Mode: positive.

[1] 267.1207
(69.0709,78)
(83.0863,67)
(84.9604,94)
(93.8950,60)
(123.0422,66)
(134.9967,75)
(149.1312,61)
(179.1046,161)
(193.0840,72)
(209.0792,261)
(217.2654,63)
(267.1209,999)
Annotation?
Ion formula probably C12H20NaO5+.
Annotated peaks: 69.0709 C5H9+ (loss of C7H11NaO5); 83.0863 C6H11+ (loss of C6H9NaO5); 123.0422 C5H8NaO2+ (loss of C7H12O3); 179.1046 C9H16NaO2+ (loss of C3H4O3); 193.0840 C9H14NaO3+ (loss of C3H6O2); 209.0792 C9H14NaO4+ (loss of C3H6O); 267.1209 precursor

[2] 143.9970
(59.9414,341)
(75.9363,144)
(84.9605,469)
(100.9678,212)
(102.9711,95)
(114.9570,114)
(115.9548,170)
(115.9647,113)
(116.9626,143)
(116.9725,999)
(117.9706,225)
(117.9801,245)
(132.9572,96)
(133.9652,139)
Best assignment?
Likely inorganic or metal-containing ion.

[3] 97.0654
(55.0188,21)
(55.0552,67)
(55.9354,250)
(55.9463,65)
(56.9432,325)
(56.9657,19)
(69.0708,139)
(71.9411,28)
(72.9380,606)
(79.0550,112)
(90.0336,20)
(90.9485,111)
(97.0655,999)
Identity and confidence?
Mass differences fit H2O to 79.0550, CO to 69.0708, C2H2O to 55.0552. Low-mass fragments fit 79.0550 C6H7+, 69.0708 C5H9+. Formula: undetermined. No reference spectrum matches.

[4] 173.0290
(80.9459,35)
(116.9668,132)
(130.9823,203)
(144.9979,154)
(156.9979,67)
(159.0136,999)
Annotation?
Probably not a sample metabolite as such: magnesium adduct ion, MgC4H6N4ONa+. A better scan would help confirm this.

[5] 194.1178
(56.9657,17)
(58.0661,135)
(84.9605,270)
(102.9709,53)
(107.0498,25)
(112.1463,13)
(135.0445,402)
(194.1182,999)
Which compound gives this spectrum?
[M]+ of C11H16NO2; best candidate, uncertain: (4-carboxyphenyl)methyl-trimethylazanium, C[N+](C)(C)Cc1ccc(C(=O)O)cc1.
Chance of each structure for C11H16NO2 [M]+: (4-carboxyphenyl)methyl-trimethylazanium, C[N+](C)(C)Cc1ccc(C(=O)O)cc1, p=0.53; (3-carboxyphenyl)methyl-trimethylazanium, C[N+](C)(C)Cc1cccc(C(=O)O)c1, p=0.05; none of these, p=0.42
Annotated peaks: 58.0661 C3H8N+ (loss of C8H8O2); 107.0498 C7H7O+ (loss of C4H9NO); 135.0445 C8H7O2+ (loss of C3H9N); 194.1182 precursor

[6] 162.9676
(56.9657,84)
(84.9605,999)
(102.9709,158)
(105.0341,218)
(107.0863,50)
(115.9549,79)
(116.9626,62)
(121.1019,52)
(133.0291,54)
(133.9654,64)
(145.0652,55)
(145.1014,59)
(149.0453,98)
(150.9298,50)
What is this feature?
Formula: undetermined. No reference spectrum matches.

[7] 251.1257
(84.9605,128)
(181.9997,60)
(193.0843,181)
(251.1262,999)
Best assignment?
Ion formula probably C12H20NaO4+.

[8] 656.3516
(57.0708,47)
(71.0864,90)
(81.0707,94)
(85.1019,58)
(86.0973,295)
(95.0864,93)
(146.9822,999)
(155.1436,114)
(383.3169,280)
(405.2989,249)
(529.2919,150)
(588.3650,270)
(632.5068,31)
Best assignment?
Low-mass fragments fit 155.1436 C10H19O+, 95.0864 C7H11+, 86.0973 C5H12N+, 85.1019 C6H13+, 81.0707 C6H9+, 71.0864 C5H11+. Formula: undetermined. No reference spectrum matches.

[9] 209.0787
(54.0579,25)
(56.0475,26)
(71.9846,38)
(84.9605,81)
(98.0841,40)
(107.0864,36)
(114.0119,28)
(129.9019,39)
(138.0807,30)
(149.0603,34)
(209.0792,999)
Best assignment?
Ion formula probably C9H14NaO4+. Possibly formed in the source.

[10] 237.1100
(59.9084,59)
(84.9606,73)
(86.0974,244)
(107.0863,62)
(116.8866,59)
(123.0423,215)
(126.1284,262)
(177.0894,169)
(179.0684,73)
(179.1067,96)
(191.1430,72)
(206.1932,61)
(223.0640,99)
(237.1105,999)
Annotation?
Mass differences fit C2H4O2 to 177.0894. Low-mass fragments fit 107.0863 C8H11+. Formula: undetermined. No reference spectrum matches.

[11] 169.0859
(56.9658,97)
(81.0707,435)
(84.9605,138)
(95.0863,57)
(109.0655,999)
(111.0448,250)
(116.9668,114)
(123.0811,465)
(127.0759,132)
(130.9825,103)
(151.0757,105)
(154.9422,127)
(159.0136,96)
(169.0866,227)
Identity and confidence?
C9H13O3+; most likely C9H12O3 as [M+H]+. No structure assigned.
Chance of each structure for C9H12O3 [M+H]+: 3-methyl-2-(3-oxobutyl)-2H-furan-5-one, CC(=O)CCC1OC(=O)C=C1C, p=0.18; 3,5-dimethyl-5-(2-oxopropyl)furan-2-one, CC(=O)CC1(C)C=C(C)C(=O)O1, p=0.14; CC(=O)CCC1=C(C)COC1=O (in silico), p=0.07; CC(=O)CC1OC(=O)C(C)=C1C (in silico), p=0.03; none of these, p=0.58
Annotated peaks: 81.0707 C6H9+ (loss of C3H4O3); 95.0863 C7H11+ (loss of C2H2O3); 109.0655 C7H9O+ (loss of C2H4O2); 111.0448 C6H7O2+ (loss of C3H6O); 123.0811 C8H11O+ (loss of CH2O2); 127.0759 C7H11O2+ (loss of C2H2O); 151.0757 C9H11O2+ (loss of H2O); 169.0866 precursor

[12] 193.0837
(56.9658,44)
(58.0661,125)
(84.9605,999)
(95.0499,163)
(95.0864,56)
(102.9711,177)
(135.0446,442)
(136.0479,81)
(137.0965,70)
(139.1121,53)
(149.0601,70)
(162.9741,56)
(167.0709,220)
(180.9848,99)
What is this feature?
Ion formula probably C9H14NaO3+. Possibly formed in the source. Much of the strong signal is not assigned to this ion.

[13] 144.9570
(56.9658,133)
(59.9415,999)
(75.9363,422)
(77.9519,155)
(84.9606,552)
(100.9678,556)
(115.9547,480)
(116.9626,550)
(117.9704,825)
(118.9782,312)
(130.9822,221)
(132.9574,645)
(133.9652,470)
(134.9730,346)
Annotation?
Likely inorganic or metal-containing ion.

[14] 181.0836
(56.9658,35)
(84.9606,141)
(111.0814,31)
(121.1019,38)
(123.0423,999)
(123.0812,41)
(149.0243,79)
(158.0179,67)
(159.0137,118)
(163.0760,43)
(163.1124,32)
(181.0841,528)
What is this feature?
Ion formula probably C8H14NaO3+.
Chance of each structure for C8H14O3 [M+Na]+: 1-hydroxypropyl 2-methylbut-2-enoate, CC=C(C)C(=O)OC(O)CC, p=0.27; 4-hydroxy-4-methylheptane-2,6-dione, CC(=O)CC(C)(O)CC(C)=O, p=0.09; 1-hydroxypropyl 3-methylbut-2-enoate, CCC(O)OC(=O)C=C(C)C, p=0.07; 6-hydroxy-6-methylheptane-2,4-dione, CC(=O)CC(=O)CC(C)(C)O, p=0.06; none of these, p=0.51
Annotated peaks: 123.0423 C5H8NaO2+ (loss of C3H6O); 123.0812 C8H11O+ (loss of H3NaO2); 181.0841 precursor

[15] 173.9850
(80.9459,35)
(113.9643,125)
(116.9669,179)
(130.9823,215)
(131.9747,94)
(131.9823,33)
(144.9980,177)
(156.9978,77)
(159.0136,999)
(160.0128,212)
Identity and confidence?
Likely inorganic or metal-containing ion.

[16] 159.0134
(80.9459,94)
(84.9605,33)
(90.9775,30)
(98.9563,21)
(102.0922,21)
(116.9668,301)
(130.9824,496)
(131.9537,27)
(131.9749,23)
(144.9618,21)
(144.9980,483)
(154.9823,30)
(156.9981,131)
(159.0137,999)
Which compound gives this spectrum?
Likely inorganic or metal-containing ion.

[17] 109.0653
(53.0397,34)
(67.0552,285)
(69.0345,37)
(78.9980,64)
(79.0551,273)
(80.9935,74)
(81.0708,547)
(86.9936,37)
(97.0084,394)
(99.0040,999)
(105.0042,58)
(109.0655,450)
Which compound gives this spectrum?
Ion formula C7H9O+; adduct and structure open.

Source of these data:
MS platform: Q Exactive
Run details: run type: standard; material: chemical standards for GNPS library
Study: MSMS-Chooser - GNPS00007
